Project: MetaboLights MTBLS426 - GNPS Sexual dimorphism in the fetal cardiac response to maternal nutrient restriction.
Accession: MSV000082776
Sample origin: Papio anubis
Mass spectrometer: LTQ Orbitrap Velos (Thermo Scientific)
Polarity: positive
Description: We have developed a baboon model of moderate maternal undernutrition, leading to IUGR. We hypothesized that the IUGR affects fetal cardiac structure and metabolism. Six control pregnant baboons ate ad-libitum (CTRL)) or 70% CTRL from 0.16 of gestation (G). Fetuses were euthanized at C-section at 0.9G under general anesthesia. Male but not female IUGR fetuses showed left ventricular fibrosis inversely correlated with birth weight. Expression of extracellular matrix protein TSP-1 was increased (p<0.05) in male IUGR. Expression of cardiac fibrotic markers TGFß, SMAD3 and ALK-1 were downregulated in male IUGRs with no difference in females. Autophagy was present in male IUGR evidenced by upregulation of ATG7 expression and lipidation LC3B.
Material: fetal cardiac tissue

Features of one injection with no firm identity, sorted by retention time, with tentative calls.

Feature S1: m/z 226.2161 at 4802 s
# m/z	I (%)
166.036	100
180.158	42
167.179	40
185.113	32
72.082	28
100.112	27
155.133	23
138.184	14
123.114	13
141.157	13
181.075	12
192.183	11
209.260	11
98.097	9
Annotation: Low-mass fragments fit 167.179 C12H23+, 100.112 C6H14N+, 98.097 C6H12N+.

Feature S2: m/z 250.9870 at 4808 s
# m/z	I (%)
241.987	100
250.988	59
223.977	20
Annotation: Likely inorganic or metal-containing ion.

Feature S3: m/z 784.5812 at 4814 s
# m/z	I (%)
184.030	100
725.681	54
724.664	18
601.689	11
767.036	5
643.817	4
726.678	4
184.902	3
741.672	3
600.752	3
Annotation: Ion C44H83NO8P+, likely [M+H]+ of C44H82NO8P; structure open.

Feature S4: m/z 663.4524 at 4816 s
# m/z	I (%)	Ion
495.265	100	C30H40O4P+ (loss of C12H24)
551.327	69	C34H48O4P+ (loss of C8H16)
607.389	18	C38H56O4P+ (loss of C4H8)
439.203	15	C26H32O4P+
Annotation: [M+H]+ of C42H63O4P, probably Tris(2,4-di-tert-butylphenyl)phosphate, CC(C)(C)c1ccc(OP(=O)(Oc2ccc(C(C)(C)C)cc2C(C)(C)C)Oc2ccc(C(C)(C)C)cc2C(C)(C)C)c(C(C)(C)C)c1. Likely class: Organic phosphoric acids and derivatives.
Candidates for C42H63O4P [M+H]+, with the chance of each: Tris(2,4-di-tert-butylphenyl)phosphate, CC(C)(C)c1ccc(OP(=O)(Oc2ccc(C(C)(C)C)cc2C(C)(C)C)Oc2ccc(C(C)(C)C)cc2C(C)(C)C)c(C(C)(C)C)c1: 0.80; tris(3,5-ditert-butylphenyl) phosphate, CC(C)(C)c1cc(OP(=O)(Oc2cc(C(C)(C)C)cc(C(C)(C)C)c2)Oc2cc(C(C)(C)C)cc(C(C)(C)C)c2)cc(C(C)(C)C)c1: 0.04; something else: 0.16

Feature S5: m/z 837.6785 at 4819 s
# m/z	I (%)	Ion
654.614	100	C42H81NNaO2+ (loss of C5H14NO4P)
778.606	40	C44H86NNaO6P+ (loss of C3H9N)
146.982	12	C2H5NaO4P+
184.073	7
Annotation: Likely the lipid SM 42:1;O2 (C47H95N2O6P, [M+Na]+).

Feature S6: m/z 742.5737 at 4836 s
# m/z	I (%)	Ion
184.008	100
601.704	78
683.572	20	C41H80O5P+ (loss of CHNO2)
502.410	6
724.857	5
600.725	4
480.462	4
699.536	4
Annotation: Tentative composition C42H81NO7P+.

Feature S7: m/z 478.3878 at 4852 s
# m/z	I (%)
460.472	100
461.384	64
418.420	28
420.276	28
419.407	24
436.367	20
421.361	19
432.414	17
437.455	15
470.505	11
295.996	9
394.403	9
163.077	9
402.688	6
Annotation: Tentative composition C29H52NO4+. Much of the strong signal is not assigned to this ion.

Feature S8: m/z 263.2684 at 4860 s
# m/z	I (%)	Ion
132.138	100	C7H18NO+ (loss of C7H17NO)
222.976	32
205.006	14
220.975	8
179.026	7
138.000	3
Annotation: Tentative composition C14H35N2O2+.

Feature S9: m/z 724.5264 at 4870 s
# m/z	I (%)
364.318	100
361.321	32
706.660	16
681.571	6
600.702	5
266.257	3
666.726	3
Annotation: Composition C41H75NO7P+; not identified further. A better scan would help confirm this.

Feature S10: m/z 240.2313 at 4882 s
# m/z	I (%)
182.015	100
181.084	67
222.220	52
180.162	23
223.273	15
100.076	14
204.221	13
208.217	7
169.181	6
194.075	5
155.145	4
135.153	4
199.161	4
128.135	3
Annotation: Tentative composition C15H30NO+. Much of the strong signal is not assigned to this ion.

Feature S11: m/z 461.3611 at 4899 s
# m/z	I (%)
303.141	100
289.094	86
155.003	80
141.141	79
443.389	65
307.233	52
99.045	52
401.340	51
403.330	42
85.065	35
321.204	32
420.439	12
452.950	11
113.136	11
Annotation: Composition C29H49O4+; not identified further. A better scan would help confirm this. Much of the strong signal is not assigned to this ion.

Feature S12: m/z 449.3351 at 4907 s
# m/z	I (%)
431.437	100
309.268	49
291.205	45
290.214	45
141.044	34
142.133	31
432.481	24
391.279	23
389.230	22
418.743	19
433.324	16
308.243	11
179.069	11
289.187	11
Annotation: Low-mass fragments fit 142.133 C7H16N3+, 141.044 C9H5N2+.

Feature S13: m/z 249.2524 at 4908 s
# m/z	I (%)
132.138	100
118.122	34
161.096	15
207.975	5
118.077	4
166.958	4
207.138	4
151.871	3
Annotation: Low-mass fragments fit 132.138 C7H18NO+, 118.122 C6H16NO+.

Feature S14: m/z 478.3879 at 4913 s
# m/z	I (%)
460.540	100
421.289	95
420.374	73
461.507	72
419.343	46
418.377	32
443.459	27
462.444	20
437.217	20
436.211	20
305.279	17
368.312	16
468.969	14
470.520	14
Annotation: Tentative composition C29H52NO4+. A better scan would help confirm this. Much of the strong signal is not assigned to this ion.

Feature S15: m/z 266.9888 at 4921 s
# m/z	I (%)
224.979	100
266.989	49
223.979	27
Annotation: Likely inorganic or metal-containing ion.

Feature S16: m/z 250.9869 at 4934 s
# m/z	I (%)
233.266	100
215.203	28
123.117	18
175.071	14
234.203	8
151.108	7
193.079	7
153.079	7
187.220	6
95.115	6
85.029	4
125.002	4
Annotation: Likely inorganic or metal-containing ion. A better scan would help confirm this.

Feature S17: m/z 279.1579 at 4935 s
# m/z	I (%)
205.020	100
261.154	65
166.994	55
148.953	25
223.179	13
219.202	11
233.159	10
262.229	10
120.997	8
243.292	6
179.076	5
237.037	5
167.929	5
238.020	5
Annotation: Composition C16H23O4+; not identified further. A better scan would help confirm this. Much of the strong signal is not assigned to this ion.

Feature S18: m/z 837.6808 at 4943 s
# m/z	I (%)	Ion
654.614	100
778.607	42	C44H86NNaO6P+ (loss of C3H9N)
146.982	12	C2H5NaO4P+
184.073	6
837.681	3	C47H95N2NaO6P+ (precursor)
Annotation: Likely the lipid SM 42:1;O2 (C47H95N2O6P, [M+Na]+).

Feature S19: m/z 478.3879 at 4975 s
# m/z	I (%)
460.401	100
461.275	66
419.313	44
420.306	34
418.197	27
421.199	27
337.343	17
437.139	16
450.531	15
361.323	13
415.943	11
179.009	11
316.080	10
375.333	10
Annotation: Tentative composition C29H52NO4+. Much of the strong signal is not assigned to this ion.

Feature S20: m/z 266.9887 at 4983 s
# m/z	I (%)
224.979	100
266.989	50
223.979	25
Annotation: Likely inorganic or metal-containing ion.

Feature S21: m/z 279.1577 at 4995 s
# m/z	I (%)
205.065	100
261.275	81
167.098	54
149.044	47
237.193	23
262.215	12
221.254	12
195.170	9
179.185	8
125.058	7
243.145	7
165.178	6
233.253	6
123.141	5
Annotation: Tentative composition C16H23O4+. A better scan would help confirm this. Much of the strong signal is not assigned to this ion.

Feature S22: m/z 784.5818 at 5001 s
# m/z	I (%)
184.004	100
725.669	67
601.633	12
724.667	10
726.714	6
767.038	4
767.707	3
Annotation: Tentative composition C44H83NO8P+.

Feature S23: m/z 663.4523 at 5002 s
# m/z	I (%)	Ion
495.265	100	C30H40O4P+ (loss of C12H24)
551.327	68	C34H48O4P+ (loss of C8H16)
607.389	18	C38H56O4P+ (loss of C4H8)
439.202	13	C26H32O4P+
Annotation: [M+H]+ of C42H63O4P, probably Tris(2,4-di-tert-butylphenyl)phosphate, CC(C)(C)c1ccc(OP(=O)(Oc2ccc(C(C)(C)C)cc2C(C)(C)C)Oc2ccc(C(C)(C)C)cc2C(C)(C)C)c(C(C)(C)C)c1. Likely class: Organic phosphoric acids and derivatives.
Candidates for C42H63O4P [M+H]+, with the chance of each: Tris(2,4-di-tert-butylphenyl)phosphate, CC(C)(C)c1ccc(OP(=O)(Oc2ccc(C(C)(C)C)cc2C(C)(C)C)Oc2ccc(C(C)(C)C)cc2C(C)(C)C)c(C(C)(C)C)c1: 0.80; tris(3,5-ditert-butylphenyl) phosphate, CC(C)(C)c1cc(OP(=O)(Oc2cc(C(C)(C)C)cc(C(C)(C)C)c2)Oc2cc(C(C)(C)C)cc(C(C)(C)C)c2)cc(C(C)(C)C)c1: 0.04; something else: 0.16

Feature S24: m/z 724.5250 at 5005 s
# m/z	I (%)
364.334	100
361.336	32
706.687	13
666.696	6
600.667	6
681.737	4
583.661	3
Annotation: Likely the lipid PE 36:3 (C41H76NO8P, [M+H-H2O]+).

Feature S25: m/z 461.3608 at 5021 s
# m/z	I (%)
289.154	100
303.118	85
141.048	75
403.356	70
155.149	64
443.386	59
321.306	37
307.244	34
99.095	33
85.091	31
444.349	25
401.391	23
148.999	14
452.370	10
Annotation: Tentative composition C29H49O4+. This ion alone may not settle the call. Much of the strong signal is not assigned to this ion.

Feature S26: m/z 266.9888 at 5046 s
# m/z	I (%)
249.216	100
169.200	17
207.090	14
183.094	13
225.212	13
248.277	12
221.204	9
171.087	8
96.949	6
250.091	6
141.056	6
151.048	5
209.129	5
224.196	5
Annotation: Likely inorganic or metal-containing ion. A better scan would help confirm this.

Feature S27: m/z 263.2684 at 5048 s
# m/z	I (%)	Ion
132.138	100	C7H18NO+ (loss of C7H17NO)
222.976	35
220.975	10
205.006	8
Annotation: Tentative composition C14H35N2O2+.

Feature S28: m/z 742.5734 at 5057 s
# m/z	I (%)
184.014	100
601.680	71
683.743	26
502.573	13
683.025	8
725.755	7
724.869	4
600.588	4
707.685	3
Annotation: Tentative composition C42H81NO7P+.

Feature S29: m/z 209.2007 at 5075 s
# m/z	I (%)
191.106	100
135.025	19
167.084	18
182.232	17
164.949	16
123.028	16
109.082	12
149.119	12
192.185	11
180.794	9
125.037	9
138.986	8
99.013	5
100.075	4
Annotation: Composition C13H25N2+; not identified further. A better scan would help confirm this. Much of the strong signal is not assigned to this ion.
